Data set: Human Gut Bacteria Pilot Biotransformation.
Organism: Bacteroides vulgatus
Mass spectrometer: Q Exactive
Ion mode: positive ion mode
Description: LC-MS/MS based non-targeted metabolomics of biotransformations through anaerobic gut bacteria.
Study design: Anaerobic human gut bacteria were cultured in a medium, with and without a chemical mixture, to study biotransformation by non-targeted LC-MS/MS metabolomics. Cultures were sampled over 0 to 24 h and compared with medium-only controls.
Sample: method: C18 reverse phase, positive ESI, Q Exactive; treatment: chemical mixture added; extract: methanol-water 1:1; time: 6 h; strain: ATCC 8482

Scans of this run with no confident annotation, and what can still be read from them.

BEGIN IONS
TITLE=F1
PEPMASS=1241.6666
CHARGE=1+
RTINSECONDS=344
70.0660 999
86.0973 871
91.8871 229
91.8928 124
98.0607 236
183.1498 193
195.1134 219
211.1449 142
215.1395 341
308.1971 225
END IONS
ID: Fragments with one fitting formula: 98.0607 C5H8NO+, 86.0973 C5H12N+, 70.0660 C4H8N+. No confident formula. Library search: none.

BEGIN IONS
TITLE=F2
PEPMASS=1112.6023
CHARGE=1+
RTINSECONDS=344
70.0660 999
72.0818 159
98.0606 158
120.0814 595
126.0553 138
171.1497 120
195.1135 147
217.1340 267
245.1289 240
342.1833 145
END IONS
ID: Fragments with one fitting formula: 120.0814 C8H10N+, 98.0606 C5H8NO+, 70.0660 C4H8N+. No confident formula. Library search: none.

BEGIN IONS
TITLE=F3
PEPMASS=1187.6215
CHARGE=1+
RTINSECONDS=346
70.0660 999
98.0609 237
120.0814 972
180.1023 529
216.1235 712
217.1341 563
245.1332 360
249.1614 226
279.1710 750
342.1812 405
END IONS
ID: Fragments with one fitting formula: 120.0814 C8H10N+, 98.0609 C5H8NO+, 70.0660 C4H8N+. No confident formula. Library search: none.

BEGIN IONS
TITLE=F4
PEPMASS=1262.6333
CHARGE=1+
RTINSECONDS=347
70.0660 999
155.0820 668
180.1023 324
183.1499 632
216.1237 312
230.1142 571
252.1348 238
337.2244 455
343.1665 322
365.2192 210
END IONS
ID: Fragments with one fitting formula: 155.0820 C7H11N2O2+, 70.0660 C4H8N+. No confident formula. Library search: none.

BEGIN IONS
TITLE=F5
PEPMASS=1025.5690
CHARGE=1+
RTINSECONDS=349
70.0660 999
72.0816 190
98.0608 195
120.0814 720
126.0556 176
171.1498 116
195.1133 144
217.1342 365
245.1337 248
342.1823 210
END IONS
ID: Best ion formula, uncertain: C50H77N10O13+.

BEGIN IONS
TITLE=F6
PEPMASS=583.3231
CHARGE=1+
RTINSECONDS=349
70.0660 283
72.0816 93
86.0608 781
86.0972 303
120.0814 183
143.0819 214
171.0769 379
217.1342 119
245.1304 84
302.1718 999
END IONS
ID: Fragments with one fitting formula: 171.0769 C7H11N2O3+, 86.0972 C5H12N+, 86.0608 C4H8NO+. No confident formula. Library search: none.

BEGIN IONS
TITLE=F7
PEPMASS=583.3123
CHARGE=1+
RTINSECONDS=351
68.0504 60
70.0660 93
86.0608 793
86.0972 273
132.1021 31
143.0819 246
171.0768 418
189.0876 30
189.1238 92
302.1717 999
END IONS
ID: Best ion formula, uncertain: C26H43N6O9+.

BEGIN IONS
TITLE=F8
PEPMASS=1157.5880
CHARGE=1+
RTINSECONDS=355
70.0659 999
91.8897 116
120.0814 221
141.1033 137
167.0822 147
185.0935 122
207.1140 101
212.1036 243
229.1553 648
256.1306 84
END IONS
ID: Peaks explained: 229.1553 C11H21N2O3+, 212.1036 C9H14N3O3+, 120.0814 C8H10N+, 70.0659 C4H8N+. Best ion formula, uncertain: C53H81N12O17+.

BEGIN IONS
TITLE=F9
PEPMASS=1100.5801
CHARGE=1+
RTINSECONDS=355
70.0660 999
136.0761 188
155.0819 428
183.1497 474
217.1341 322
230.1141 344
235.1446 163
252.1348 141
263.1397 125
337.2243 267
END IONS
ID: Peaks explained: 230.1141 C9H16N3O4+, 217.1341 C13H17N2O+, 183.1497 C10H19N2O+, 155.0819 C7H11N2O2+, 136.0761 C8H10NO+, 70.0660 C4H8N+. [M+H]+ of C55H77N11O13; a weak lead is CCC(C)C(NC(=O)C1CCCN1C(=O)CNC(=O)C1CCCN1C(=O)C(Cc1ccccc1)NC(=O)C1CCCN1C(=O)C(Cc1ccc(O)cc1)NC(=O)C(N)C(C)C)C(=O)N1CCCC1C(=O)NC(CC(N)=O)C(=O)O or something close to it. Likely class: Carboxylic acids and derivatives.
Structure candidates for C55H77N11O13 [M+H]+, most likely first: CCC(C)C(NC(=O)C1CCCN1C(=O)CNC(=O)C1CCCN1C(=O)C(Cc1ccccc1)NC(=O)C1CCCN1C(=O)C(Cc1ccc(O)cc1)NC(=O)C(N)C(C)C)C(=O)N1CCCC1C(=O)NC(CC(N)=O)C(=O)O 0.56 | none of these 0.44

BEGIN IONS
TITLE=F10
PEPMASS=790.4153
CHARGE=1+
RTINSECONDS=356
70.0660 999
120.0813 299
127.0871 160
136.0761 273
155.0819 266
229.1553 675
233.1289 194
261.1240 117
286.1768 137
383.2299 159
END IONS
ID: [M+H]+ of C41H55N7O9; a weak lead is CCC(C)C(NC(=O)C1CCCN1C(=O)CNC(=O)C1CCCN1C(=O)C(Cc1ccccc1)NC(=O)C1CCCN1C(=O)C(N)Cc1ccc(O)cc1)C(=O)O or something close to it.
Structure candidates for C41H55N7O9 [M+H]+, most likely first: CCC(C)C(NC(=O)C1CCCN1C(=O)CNC(=O)C1CCCN1C(=O)C(Cc1ccccc1)NC(=O)C1CCCN1C(=O)C(N)Cc1ccc(O)cc1)C(=O)O 0.70 | CC(C)CC(NC(=O)C1CCCN1C(=O)CNC(=O)C1CCCN1C(=O)C(Cc1ccccc1)NC(=O)C1CCCN1C(=O)C(N)Cc1ccc(O)cc1)C(=O)O (in silico) 0.03 | none of these 0.27

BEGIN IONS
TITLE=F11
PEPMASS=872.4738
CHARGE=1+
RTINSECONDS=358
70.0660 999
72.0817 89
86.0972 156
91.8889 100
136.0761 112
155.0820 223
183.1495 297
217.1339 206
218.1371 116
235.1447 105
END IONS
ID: Fragment formulas: 217.1339 C13H17N2O+, 183.1495 C10H19N2O+, 155.0820 C7H11N2O2+, 70.0660 C4H8N+. Best ion formula, uncertain: C50H62N7O7+.

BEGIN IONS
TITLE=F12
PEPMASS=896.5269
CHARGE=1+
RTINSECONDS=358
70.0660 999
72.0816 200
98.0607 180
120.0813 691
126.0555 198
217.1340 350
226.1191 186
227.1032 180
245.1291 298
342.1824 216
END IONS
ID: Best ion formula, uncertain: C45H70N9O10+.

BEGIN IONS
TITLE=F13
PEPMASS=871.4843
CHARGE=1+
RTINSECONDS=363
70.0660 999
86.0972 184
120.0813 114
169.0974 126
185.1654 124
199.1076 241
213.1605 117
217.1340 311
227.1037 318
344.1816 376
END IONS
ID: Fragments with one fitting formula: 120.0813 C8H10N+, 86.0972 C5H12N+, 70.0660 C4H8N+. No confident formula. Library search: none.

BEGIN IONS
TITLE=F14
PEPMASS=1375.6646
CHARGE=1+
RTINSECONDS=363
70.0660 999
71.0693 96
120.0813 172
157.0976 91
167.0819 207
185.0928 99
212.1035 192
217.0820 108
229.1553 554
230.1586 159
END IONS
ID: Fragments with one fitting formula: 167.0819 C8H11N2O2+, 120.0813 C8H10N+, 70.0660 C4H8N+. No confident formula. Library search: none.

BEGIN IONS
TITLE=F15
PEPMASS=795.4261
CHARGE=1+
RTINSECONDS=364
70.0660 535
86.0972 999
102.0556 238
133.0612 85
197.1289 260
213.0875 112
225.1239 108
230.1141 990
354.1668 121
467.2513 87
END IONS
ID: Ion C36H59N8O12+, likely [M+H]+ of C36H58N8O12; structure open.

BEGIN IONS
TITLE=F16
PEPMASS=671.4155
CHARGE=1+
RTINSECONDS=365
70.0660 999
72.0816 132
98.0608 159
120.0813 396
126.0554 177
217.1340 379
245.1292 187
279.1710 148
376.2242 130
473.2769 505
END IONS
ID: Main product ions: 473.2769 C25H37N4O5+, 70.0660 C4H8N+. [M+H]+ of C35H54N6O7; a weak lead is CC(C)CC(NC(=O)C(Cc1ccccc1)NC(=O)C1CCCN1C(=O)C1CCCN1C(=O)C(NC(=O)C(N)C(C)C)C(C)C)C(=O)O or something close to it. Likely class: Polypeptides.
Structure candidates for C35H54N6O7 [M+H]+, most likely first: CC(C)CC(NC(=O)C(Cc1ccccc1)NC(=O)C1CCCN1C(=O)C1CCCN1C(=O)C(NC(=O)C(N)C(C)C)C(C)C)C(=O)O 0.61 | CCC(C)C(NC(=O)C(Cc1ccccc1)NC(=O)C1CCCN1C(=O)C1CCCN1C(=O)C(NC(=O)C(N)C(C)C)C(C)C)C(=O)O (in silico) 0.04 | none of these 0.35

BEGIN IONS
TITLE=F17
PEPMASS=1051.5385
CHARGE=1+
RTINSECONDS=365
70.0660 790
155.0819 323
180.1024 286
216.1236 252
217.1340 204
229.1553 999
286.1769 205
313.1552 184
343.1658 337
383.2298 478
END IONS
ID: Best ion formula, uncertain: C52H75N8O15+. Likely class: Carboxylic acids and derivatives.

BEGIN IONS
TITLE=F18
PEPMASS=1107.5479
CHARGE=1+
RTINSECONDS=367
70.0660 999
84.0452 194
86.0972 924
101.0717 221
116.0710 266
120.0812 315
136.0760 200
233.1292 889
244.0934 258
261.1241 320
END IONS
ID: Fragments with one fitting formula: 120.0812 C8H10N+, 86.0972 C5H12N+, 70.0660 C4H8N+. No confident formula. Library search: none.

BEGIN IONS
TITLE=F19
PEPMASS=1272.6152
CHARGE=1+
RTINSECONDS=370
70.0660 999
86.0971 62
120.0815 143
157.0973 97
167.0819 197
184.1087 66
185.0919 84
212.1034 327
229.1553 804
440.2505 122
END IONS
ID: Fragments with one fitting formula: 167.0819 C8H11N2O2+, 120.0815 C8H10N+, 70.0660 C4H8N+. No confident formula. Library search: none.

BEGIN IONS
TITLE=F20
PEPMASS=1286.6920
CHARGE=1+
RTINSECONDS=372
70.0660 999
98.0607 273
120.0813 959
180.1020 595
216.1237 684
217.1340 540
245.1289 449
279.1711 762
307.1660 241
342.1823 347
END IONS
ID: Fragments with one fitting formula: 120.0813 C8H10N+, 98.0607 C5H8NO+, 70.0660 C4H8N+. No confident formula. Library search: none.

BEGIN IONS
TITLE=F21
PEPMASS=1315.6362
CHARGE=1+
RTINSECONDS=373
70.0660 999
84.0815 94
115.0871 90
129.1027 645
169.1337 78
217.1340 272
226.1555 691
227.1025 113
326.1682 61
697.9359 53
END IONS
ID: Fragments with one fitting formula: 129.1027 C6H13N2O+, 84.0815 C5H10N+, 70.0660 C4H8N+. No confident formula. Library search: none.

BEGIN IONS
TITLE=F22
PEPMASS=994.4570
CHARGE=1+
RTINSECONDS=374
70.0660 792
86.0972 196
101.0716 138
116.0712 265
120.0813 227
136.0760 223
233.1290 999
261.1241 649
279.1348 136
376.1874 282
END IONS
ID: Fragments with one fitting formula: 120.0813 C8H10N+, 116.0712 C5H10NO2+, 70.0660 C4H8N+. No confident formula. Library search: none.

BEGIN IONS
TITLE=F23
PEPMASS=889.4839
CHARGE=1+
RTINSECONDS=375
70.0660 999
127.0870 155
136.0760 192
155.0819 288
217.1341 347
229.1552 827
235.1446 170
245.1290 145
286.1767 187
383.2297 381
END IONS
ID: Assigned ions: 229.1552 C11H21N2O3+, 217.1341 C13H17N2O+, 70.0660 C4H8N+. [M+H]+ of C46H64N8O10; a weak lead is CCC(C)C(NC(=O)C1CCCN1C(=O)CNC(=O)C1CCCN1C(=O)C(Cc1ccccc1)NC(=O)C1CCCN1C(=O)C(Cc1ccc(O)cc1)NC(=O)C(N)C(C)C)C(=O)O or something close to it. Likely class: Carboxylic acids and derivatives.
Structure candidates for C46H64N8O10 [M+H]+, most likely first: CCC(C)C(NC(=O)C1CCCN1C(=O)CNC(=O)C1CCCN1C(=O)C(Cc1ccccc1)NC(=O)C1CCCN1C(=O)C(Cc1ccc(O)cc1)NC(=O)C(N)C(C)C)C(=O)O 0.23 | CCC(C)C(NC(=O)C1CCCN1C(=O)CNC(=O)C1CCCN1C(=O)C(Cc1ccccc1)NC(=O)C1CCCN1C(=O)C(NC(=O)C(N)Cc1ccc(O)cc1)C(C)C)C(=O)O (in silico) 0.03 | none of these 0.74

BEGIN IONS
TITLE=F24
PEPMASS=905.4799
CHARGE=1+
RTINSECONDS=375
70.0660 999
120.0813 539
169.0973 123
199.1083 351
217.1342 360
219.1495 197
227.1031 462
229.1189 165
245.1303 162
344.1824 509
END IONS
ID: Likely CC(NC(=O)C(NC(=O)C(N)Cc1ccccc1)C(C)C)C(=O)N1CCCC1C(=O)NC(Cc1ccccc1)C(=O)N1CCCC1C(=O)NC(CCC(=O)O)C(=O)NC(C(=O)O)C(C)C or a close isomer (C46H64N8O11, [M+H]+). Likely class: Carboxylic acids and derivatives.
Structure candidates for C46H64N8O11 [M+H]+, most likely first: CC(NC(=O)C(NC(=O)C(N)Cc1ccccc1)C(C)C)C(=O)N1CCCC1C(=O)NC(Cc1ccccc1)C(=O)N1CCCC1C(=O)NC(CCC(=O)O)C(=O)NC(C(=O)O)C(C)C 0.74 | none of these 0.26

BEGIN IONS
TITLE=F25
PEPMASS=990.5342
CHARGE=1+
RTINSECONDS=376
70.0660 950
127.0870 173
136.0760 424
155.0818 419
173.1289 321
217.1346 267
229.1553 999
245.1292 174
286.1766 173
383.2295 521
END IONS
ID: Ion C50H72N9O12+, likely [M+H]+ of C50H71N9O12; structure open.

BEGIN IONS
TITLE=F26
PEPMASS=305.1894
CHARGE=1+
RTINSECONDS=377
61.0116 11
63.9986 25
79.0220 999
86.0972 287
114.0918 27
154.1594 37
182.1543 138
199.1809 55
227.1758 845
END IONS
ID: Fragments with one fitting formula: 86.0972 C5H12N+. Formula candidates: C14H29N2O3S+ 0.12. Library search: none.

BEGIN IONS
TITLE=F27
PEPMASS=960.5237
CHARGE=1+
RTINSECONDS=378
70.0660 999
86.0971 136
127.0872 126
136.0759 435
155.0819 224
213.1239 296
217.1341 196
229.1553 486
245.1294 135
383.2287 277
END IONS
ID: Best ion formula, uncertain: C49H70N9O11+.

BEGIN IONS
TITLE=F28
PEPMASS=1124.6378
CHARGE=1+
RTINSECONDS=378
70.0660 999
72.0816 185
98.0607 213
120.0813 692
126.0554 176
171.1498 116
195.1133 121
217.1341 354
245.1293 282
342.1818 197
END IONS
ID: Fragments with one fitting formula: 120.0813 C8H10N+, 98.0607 C5H8NO+, 70.0660 C4H8N+. No confident formula. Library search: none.

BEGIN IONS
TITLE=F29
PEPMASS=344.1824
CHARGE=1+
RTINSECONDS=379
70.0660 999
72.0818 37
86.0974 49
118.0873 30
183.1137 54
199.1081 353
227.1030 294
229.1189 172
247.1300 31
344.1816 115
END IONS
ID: [M+H]+ of C15H25N3O6; a weak lead is Pro-Glu-Val, CC(C)C(NC(=O)C(CCC(=O)O)NC(=O)C1CCCN1)C(=O)O or something close to it. Likely class: Carboxylic acids and derivatives.
Structure candidates for C15H25N3O6 [M+H]+, most likely first: Pro-Glu-Val, CC(C)C(NC(=O)C(CCC(=O)O)NC(=O)C1CCCN1)C(=O)O 0.66 | none of these 0.34

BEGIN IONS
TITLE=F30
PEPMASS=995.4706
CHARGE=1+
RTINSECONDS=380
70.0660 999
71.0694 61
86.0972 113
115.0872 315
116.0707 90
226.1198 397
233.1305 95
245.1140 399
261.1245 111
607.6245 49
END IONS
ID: Fragments with one fitting formula: 115.0872 C5H11N2O+, 86.0972 C5H12N+, 70.0660 C4H8N+. No confident formula. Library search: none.

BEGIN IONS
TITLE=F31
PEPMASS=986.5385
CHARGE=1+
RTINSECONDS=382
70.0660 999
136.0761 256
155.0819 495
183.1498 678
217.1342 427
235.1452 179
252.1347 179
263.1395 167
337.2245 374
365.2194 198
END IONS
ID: [M+H]+ of C51H71N9O11; a weak lead is CCC(C)C(NC(=O)C1CCCN1C(=O)CNC(=O)C1CCCN1C(=O)C(Cc1ccccc1)NC(=O)C1CCCN1C(=O)C(Cc1ccc(O)cc1)NC(=O)C(N)C(C)C)C(=O)N1CCCC1C(=O)O or something close to it.
Structure candidates for C51H71N9O11 [M+H]+, most likely first: CCC(C)C(NC(=O)C1CCCN1C(=O)CNC(=O)C1CCCN1C(=O)C(Cc1ccccc1)NC(=O)C1CCCN1C(=O)C(Cc1ccc(O)cc1)NC(=O)C(N)C(C)C)C(=O)N1CCCC1C(=O)O 0.35 | none of these 0.65

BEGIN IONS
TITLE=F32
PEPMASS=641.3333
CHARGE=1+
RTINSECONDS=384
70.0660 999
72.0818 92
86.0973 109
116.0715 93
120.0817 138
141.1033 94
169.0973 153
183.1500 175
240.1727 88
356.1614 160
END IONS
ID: Best ion formula, uncertain: C32H45N6O8+.

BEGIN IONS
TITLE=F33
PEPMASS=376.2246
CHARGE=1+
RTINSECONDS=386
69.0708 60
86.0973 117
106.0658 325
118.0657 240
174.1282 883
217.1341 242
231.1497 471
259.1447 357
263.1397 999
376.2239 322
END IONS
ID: Fragments: 263.1397 C14H19N2O3+, 174.1282 C12H16N+. Best ion formula, uncertain: C20H30N3O4+. Likely class: Carboxylic acids and derivatives.

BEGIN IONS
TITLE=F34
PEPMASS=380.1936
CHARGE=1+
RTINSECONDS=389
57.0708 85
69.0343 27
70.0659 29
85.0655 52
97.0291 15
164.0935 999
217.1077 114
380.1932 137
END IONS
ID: Peaks explained: 217.1077 C10H17O5+, 164.0935 C7H10N5+, 57.0708 C4H9+. [M+H]+ of C17H25N5O5; a weak lead is CCCCC(=O)OC1C(O)C(CO)OC1n1cnc2c(N(C)C)ncnc21 or something close to it.
Structure candidates for C17H25N5O5 [M+H]+, most likely first: CC(C)CC(=O)OCC1OC(n2cnc3c(N(C)C)ncnc32)C(O)C1O (in silico) 0.09 | CCCCC(=O)OC1C(O)C(CO)OC1n1cnc2c(N(C)C)ncnc21 0.07 | CCCCC(=O)OC1C(O)C(O)COC1n1cnc2c(N(C)C)ncnc21 0.04 | Cc1nc2c(ncn2C2OC(CO)C(O)C2OC(=O)CC(C)C)c(=N)n1C 0.04 | none of these 0.76
